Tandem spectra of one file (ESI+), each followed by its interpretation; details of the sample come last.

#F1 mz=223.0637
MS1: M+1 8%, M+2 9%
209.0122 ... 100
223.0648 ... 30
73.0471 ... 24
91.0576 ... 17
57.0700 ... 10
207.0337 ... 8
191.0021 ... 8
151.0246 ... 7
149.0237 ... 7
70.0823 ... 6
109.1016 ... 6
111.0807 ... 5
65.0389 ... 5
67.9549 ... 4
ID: Reads as metal adduct ion. RT 155 s. CE 35.

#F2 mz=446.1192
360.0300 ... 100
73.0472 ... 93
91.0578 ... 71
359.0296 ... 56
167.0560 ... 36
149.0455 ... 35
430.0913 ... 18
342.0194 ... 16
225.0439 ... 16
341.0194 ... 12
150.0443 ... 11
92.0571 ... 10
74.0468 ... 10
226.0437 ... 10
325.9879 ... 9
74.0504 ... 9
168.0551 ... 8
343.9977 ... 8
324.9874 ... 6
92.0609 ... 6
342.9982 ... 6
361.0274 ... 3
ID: Reads as siloxane background ion. RT 157 s. CE 35.

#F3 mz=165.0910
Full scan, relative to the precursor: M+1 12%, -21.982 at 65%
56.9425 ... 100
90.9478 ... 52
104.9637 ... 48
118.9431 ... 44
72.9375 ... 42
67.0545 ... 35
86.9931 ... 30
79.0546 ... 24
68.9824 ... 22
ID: Tentative composition C10H13O2+. Much of the strong signal is not assigned to this ion. RT 155 s. CE 35.

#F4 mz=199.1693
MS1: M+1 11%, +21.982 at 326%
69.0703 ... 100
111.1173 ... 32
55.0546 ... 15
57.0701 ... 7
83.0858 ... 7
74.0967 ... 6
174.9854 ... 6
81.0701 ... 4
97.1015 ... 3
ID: C12H23O2+; most likely C12H22O2 as [M+H]+. No structure assigned. RT 156 s. CE 35.
Assigned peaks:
55.0546 = C4H7+ loss of C8H16O2
57.0701 = C4H9+ loss of C8H14O2
69.0703 = C5H9+ loss of C7H14O2
83.0858 = C6H11+ loss of C6H12O2
111.1173 = C8H15+ loss of C4H8O2

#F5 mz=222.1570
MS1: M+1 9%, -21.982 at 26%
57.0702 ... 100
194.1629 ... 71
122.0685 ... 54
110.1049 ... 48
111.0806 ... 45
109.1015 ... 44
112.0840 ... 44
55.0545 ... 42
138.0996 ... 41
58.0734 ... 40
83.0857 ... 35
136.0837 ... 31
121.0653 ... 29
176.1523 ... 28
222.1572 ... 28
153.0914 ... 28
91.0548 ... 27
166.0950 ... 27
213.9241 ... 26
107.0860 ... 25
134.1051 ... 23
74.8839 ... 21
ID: Composition C14H21O2+; not identified further. What was isolated is the M+1 isotope of that ion. RT 158 s. CE 35.

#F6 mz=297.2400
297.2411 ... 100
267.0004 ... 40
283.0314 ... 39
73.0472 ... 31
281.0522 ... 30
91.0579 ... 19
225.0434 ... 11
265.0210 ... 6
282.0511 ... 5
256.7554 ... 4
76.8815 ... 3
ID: Composition C16H34NaO3+; not identified further. Another ion of the same compound would help confirm this. Much of the strong signal is not assigned to this ion. The spectrum may be mixed. RT 156 s. CE 35.

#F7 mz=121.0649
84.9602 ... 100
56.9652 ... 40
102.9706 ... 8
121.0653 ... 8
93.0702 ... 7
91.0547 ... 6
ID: Tentative composition C8H9O+. The call may need more than this one scan. Much of the strong signal is not assigned to this ion. The spectrum may be mixed. RT 158 s. CE 35.

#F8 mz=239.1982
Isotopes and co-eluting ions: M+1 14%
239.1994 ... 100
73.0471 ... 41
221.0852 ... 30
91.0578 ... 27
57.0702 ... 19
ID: Reads as siloxane background ion. RT 159 s. CE 35.

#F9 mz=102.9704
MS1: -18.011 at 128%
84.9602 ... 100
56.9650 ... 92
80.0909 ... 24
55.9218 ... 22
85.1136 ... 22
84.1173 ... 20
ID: Reads as inorganic or metal-containing ion. A better scan would help confirm this. RT 158 s. CE 35.

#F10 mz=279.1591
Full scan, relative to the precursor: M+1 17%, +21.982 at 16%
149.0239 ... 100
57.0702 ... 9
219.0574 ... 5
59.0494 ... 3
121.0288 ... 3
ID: [M+H]+ of C16H22O4; probably Dibutyl phthalate, CCCCOC(=O)c1ccccc1C(=O)OCCCC or a near isomer. RT 159 s. CE 35.
Assigned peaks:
57.0702 = C4H9+
149.0239 = C8H5O3+ loss of C8H18O
Chance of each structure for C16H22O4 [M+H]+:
Dibutyl phthalate, CCCCOC(=O)c1ccccc1C(=O)OCCCC (0.82)
Diisobutyl phthalate, CC(C)COC(=O)c1ccccc1C(=O)OCC(C)C (0.06)
other (0.12)

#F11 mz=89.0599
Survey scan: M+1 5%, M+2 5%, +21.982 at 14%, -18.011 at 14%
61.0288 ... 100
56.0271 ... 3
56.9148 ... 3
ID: C4H9O2+; most likely C4H8O2 as [M+H]+. No structure assigned. RT 156 s. CE 35.
Assigned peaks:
61.0288 = C2H5O2+ loss of C2H4
Chance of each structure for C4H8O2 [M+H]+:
Ethyl acetate, CCOC(C)=O (0.30)
Isopropyl formate, CC(C)OC=O (0.09)
1,3-Dioxane, C1COCOC1 (0.05)
other (0.56)

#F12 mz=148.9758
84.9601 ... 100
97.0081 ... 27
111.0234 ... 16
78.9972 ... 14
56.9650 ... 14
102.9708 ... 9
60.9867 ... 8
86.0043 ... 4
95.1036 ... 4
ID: Reads as inorganic or metal-containing ion. A better scan would help confirm this. The spectrum may be mixed. RT 158 s. CE 35.

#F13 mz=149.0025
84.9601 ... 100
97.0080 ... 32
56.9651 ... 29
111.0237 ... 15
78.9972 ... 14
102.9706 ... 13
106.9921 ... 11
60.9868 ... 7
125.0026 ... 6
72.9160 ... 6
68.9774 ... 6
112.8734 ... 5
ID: Likely calcium adduct ion: CaC5H5N2O+. The spectrum may be mixed. RT 159 s. CE 35.

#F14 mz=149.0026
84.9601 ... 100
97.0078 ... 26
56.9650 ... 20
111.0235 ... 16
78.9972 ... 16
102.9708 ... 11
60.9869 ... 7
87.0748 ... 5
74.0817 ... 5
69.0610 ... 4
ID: Likely calcium adduct ion: CaC5H5N2O+. The spectrum may be mixed. RT 154 s. CE 35.

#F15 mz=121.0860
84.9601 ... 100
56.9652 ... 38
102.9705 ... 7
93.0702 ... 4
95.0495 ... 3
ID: Tentative composition C5H13O3+. Another ion of the same compound would help confirm this. Much of the strong signal is not assigned to this ion. The spectrum may be mixed. RT 156 s. CE 35.

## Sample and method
Source: Vibrio cholerae
Mass spectrometer: Thermo Fusion Orbitrap
Sample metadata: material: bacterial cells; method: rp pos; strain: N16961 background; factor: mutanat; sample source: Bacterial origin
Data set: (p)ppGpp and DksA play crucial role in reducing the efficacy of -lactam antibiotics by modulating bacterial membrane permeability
